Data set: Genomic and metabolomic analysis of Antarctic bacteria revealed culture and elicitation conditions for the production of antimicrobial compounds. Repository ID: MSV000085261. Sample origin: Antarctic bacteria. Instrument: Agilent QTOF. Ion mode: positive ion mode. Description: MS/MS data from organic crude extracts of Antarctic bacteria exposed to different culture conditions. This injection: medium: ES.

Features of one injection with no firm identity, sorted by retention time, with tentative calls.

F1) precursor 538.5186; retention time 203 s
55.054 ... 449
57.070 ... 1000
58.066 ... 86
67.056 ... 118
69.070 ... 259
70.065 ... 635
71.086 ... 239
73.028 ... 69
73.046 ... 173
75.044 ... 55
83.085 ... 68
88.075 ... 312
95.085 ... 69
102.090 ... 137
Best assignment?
Fragments with one fitting formula: 95.085 C7H11+, 88.075 C4H10NO+, 83.085 C6H11+, 75.044 C3H7O2+, 73.028 C3H5O2+, 71.086 C5H11+, 70.065 C4H8N+, 69.070 C5H9+, 58.066 C3H8N+, 57.070 C4H9+, 55.054 C4H7+. Often a marker: 70.065 (proline immonium); isomers are possible. Formula candidates: C34H68NO3+ (76% of fragment height).

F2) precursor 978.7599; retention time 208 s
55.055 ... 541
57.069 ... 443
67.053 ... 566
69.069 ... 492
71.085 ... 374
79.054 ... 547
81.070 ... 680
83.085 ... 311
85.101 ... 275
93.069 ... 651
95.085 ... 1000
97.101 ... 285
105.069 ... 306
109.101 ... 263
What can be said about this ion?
Ion formula probably C57H104NO11+.
Peak assignments: 55.055: C4H7+ | 57.069: C4H9+ | 67.053: C5H7+ | 69.069: C5H9+ | 71.085: C5H11+ | 79.054: C6H7+ | 81.070: C6H9+ | 83.085: C6H11+ | 85.101: C6H13+ | 93.069: C7H9+ | 95.085: C7H11+ | 97.101: C7H13+ | 105.069: C8H9+ | 109.101: C8H13+

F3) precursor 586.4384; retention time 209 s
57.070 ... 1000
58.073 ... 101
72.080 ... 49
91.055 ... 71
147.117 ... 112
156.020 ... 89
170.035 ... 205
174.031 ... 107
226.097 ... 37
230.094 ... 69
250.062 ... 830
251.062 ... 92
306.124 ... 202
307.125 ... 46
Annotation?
Ion formula probably C36H61NO3P+.
Peak assignments: 57.070: C4H9+ | 72.080: C4H10N+ | 91.055: C7H7+ | 147.117: C11H15+ | 174.031: C6H9NO3P+

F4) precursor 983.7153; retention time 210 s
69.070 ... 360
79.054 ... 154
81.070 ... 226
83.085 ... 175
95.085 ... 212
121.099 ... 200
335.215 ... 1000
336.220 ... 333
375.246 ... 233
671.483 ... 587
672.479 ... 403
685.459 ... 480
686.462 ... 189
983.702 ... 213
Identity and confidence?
C57H100NaO11+; most likely C57H100O11 as [M+Na]+. No structure assigned.
Peak assignments: 69.070: C5H9+ | 79.054: C6H7+ | 81.070: C6H9+ | 83.085: C6H11+ | 95.085: C7H11+ | 335.215: C18H32NaO4+ | 375.246: C21H36NaO4+ | 983.702: precursor

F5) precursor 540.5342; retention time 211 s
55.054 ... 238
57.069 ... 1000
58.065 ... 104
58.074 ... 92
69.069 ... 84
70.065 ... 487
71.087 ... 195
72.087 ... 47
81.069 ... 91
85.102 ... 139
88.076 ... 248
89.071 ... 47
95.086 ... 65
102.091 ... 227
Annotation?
Formula candidates: C34H70NO3+ (80% of fragment height). Top candidate: [M+H]+ of C34H69NO3. Assuming C34H70NO3+: main product ions: 102.091 C5H12NO+, 95.086 C7H11+, 88.076 C4H10NO+, 85.102 C6H13+, 81.069 C6H9+, 71.087 C5H11+, 70.065 C4H8N+, 69.069 C5H9+, 58.065 C3H8N+, 57.069 C4H9+, 55.054 C4H7+.

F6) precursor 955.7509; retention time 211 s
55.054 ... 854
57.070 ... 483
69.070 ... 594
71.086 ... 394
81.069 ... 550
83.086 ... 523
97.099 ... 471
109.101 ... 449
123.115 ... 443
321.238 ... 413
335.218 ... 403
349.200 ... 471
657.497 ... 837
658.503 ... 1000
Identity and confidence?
Ion formula probably C57H104NaO9+.
Peak assignments: 55.054: C4H7+ | 57.070: C4H9+ | 69.070: C5H9+ | 71.086: C5H11+ | 83.086: C6H11+ | 97.099: C7H13+ | 109.101: C8H13+ | 657.497: C37H69O9+
